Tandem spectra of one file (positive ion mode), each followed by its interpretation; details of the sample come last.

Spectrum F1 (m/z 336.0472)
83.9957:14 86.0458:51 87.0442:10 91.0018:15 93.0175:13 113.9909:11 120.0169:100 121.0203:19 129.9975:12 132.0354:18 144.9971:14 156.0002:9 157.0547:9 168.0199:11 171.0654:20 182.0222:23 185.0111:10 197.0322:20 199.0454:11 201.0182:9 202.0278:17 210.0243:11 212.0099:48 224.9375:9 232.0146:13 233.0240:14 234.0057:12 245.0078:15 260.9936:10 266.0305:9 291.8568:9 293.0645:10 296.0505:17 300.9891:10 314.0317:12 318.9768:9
By mass alone: 87.0442 C4H7O2+. Retention 171 s.

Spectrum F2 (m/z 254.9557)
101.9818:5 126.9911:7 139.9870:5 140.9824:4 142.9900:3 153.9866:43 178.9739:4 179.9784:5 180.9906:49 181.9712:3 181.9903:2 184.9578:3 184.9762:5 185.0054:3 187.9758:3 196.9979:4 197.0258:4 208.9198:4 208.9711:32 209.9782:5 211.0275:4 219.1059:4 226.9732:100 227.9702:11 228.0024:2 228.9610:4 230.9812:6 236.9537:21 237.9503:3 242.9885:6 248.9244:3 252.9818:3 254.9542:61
Likely inorganic or metal-containing ion. Retention 190 s.

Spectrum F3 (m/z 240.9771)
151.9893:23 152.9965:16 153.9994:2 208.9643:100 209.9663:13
Likely inorganic or metal-containing ion. Retention 217 s.

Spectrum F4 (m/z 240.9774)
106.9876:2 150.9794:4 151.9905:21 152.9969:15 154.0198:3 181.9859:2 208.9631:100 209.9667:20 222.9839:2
Likely inorganic or metal-containing ion. Retention 218 s.

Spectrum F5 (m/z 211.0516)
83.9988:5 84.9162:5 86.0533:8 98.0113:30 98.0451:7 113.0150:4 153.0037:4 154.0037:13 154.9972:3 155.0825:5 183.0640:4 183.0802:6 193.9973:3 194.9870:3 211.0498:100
Formula candidates: C12H7N2O2+ (score 0.11, explains 26%). Retention 235 s.

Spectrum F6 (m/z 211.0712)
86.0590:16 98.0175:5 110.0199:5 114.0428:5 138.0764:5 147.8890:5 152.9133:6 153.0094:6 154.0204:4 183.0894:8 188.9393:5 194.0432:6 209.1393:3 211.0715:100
Precursor loses NH3 to 194.0432. By mass alone: 86.0590 C4H8NO+. Retention 317 s.

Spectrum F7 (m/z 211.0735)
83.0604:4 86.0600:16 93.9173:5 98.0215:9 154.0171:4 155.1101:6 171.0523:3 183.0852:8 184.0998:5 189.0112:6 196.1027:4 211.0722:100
By mass alone: 86.0600 C4H8NO+, 83.0604 C4H7N2+. Retention 325 s.

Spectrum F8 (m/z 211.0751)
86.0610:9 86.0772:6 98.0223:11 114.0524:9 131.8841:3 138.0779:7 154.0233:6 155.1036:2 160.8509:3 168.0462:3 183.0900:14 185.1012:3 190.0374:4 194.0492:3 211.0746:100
Precursor loses NH3 to 194.0492. By mass alone: 86.0610 C4H8NO+. Retention 330 s.

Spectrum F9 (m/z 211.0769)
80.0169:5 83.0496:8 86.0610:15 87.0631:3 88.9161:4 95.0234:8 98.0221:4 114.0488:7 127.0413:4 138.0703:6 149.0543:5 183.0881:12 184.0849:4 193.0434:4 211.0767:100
By mass alone: 86.0610 C4H8NO+. Retention 335 s.

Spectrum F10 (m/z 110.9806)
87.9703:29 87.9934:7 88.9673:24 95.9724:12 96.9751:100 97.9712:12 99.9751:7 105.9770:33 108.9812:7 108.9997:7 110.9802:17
Likely inorganic or metal-containing ion. Retention 344 s.

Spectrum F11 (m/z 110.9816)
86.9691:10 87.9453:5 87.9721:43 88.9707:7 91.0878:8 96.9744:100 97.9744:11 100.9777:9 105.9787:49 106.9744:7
Likely inorganic or metal-containing ion. Retention 348 s.

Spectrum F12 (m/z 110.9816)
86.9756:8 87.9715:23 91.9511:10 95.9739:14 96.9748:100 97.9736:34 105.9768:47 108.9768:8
Likely inorganic or metal-containing ion. Retention 354 s.

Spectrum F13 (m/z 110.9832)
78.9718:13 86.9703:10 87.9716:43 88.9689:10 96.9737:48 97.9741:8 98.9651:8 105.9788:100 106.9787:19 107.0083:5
Likely inorganic or metal-containing ion. Retention 356 s.

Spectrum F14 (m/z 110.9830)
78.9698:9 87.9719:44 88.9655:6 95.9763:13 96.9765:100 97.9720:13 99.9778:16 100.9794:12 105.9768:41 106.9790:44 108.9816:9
Likely inorganic or metal-containing ion. Retention 358 s.

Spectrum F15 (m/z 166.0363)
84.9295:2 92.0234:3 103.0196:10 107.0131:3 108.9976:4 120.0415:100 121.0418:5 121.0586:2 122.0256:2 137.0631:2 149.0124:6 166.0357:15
Unassigned. Retention 363 s.

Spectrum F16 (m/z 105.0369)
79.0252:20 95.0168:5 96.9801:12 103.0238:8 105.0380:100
Ion C4H9OS+, likely [M+H]+ of C4H8OS; structure open. Retention 378 s.

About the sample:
Source given for the study: Homo sapiens
Mass spectrometer: maXis
Setting: aerobic
Method: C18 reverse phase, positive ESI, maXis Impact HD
Medium: tryptic soy broth
Extract: SPE, 100% methanol elution
Strain: Lactobacillus gasseri SV-16A-US
Material: culture supernatant
Dataset: HMP cultures full set
